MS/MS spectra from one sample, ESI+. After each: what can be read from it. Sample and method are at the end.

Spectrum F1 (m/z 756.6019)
**Very strong (over 70%)** 276.2536 [C15H34NO3+]
**Medium (10 to 30%)** 576.5353 [C37H70NO3+]	559.5255 [C41H67+]	558.5230 [C37H68NO2+]	396.3382 [C28H44O+•]	300.2762	294.2666	277.2550	259.2249	184.0499
Interpretation: Tentative composition C43H82NO9+. A better scan would help confirm this. Retention time: 594 s.

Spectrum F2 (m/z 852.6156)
**Very strong (over 70%)** 667.6028 [C45H79O3+]
**Strong (30 to 70%)** 668.6058	184.0501
**Medium (10 to 30%)** 669.6098	665.5835 [C38H82O6P+]	632.5332	85.0661
**Weak (up to 10%)** 666.5909	664.5558	415.3162
Interpretation: Tentative composition C48H87NO9P+. Retention time: 567 s.

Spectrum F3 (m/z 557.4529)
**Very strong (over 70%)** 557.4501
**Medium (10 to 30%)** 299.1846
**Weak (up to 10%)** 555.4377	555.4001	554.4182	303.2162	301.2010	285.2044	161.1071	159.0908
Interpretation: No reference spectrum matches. Ranked ion formulas (unconfirmed): C31H61N2O6+, score 0.20. Small ions: 161.1071 C10H13N2+. Retention time: 587 s.

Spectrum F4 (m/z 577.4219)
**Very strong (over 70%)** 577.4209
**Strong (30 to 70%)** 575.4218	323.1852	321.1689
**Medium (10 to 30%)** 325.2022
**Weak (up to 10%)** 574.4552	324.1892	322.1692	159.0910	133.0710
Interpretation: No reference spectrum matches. No formula scored well. Retention time: 618 s.

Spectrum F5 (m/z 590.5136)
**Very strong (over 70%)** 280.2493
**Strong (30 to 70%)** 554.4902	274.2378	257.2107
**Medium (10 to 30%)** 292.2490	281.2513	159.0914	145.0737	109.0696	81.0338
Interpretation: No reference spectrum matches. No formula scored well. Losses from the precursor: 2 H2O to 554.4902. Small ions: 81.0338 C5H5O+. Retention time: 603 s.

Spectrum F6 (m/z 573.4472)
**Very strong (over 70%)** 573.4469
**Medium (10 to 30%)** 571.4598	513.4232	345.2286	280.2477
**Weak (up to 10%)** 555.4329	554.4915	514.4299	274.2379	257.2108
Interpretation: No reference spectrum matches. No formula scored well. Retention time: 602 s.

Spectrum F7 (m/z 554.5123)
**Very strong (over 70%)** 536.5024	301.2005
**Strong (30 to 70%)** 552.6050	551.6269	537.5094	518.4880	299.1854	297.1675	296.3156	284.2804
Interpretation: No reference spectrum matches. No formula scored well. Retention time: 613 s.

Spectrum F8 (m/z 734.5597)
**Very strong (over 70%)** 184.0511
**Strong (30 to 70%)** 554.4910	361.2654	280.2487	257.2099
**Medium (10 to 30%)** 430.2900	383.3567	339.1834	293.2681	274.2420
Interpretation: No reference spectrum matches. No formula scored well. Retention time: 561 s.

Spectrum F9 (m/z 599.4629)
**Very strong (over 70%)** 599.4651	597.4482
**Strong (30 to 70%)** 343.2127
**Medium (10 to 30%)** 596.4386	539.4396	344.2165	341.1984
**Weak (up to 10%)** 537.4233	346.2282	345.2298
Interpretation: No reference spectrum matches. No formula scored well. Losses from the precursor: C2H4O2 to 539.4396. Retention time: 613 s.

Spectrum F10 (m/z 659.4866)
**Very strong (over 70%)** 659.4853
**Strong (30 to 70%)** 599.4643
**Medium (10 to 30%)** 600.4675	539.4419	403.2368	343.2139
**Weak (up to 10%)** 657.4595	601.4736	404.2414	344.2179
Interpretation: Tentative composition C38H68NaO7+. Retention time: 595 s.

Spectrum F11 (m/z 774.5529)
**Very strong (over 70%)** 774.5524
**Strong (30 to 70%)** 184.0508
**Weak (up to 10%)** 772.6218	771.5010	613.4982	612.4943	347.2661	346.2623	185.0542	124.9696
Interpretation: Tentative composition C43H77NNaO9+. A better scan would help confirm this. Retention time: 559 s.

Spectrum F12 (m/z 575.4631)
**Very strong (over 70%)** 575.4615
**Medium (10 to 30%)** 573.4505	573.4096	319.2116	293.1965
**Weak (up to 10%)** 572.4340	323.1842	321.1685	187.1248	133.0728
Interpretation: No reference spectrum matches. No formula scored well. Retention time: 565 s.

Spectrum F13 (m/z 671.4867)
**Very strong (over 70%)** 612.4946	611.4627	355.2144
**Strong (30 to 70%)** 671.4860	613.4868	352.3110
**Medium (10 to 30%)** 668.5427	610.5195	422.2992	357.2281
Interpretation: Ion C39H68NaO7+, likely [M+Na]+ of C39H68O7; structure open. Retention time: 603 s.

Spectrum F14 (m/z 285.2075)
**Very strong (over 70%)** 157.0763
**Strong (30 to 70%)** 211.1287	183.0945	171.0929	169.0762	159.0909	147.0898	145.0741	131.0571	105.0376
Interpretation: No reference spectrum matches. No formula scored well. Small ions: 157.0763 C10H9N2+. Retention time: 610 s.

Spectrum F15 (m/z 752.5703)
**Very strong (over 70%)** 554.4913	280.2486	257.2104 [C15H29O3+]
**Strong (30 to 70%)** 572.5034 [C37H66NO3+]	555.4944	376.3119 [C28H40+•]	275.2227	274.2378 [C15H32NO3+]
**Medium (10 to 30%)** 394.3227 [C28H42O+•]	179.1562
Interpretation: Tentative composition C43H78NO9+. This ion alone may not settle the call. Retention time: 559 s.

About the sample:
Species: Sarcophyton glaucum
MS platform: maXis
Extract: dichloromethane-methanol (1:1)
Latitude and longitude as deposited: 7.70 N, 134.56 E
Method: C18 reverse phase, ESI positive, maXis
Strain: S. glaucum clade F
Material: soft coral crude extract
Title: Sarcophyton coral samples from Palau
Tags: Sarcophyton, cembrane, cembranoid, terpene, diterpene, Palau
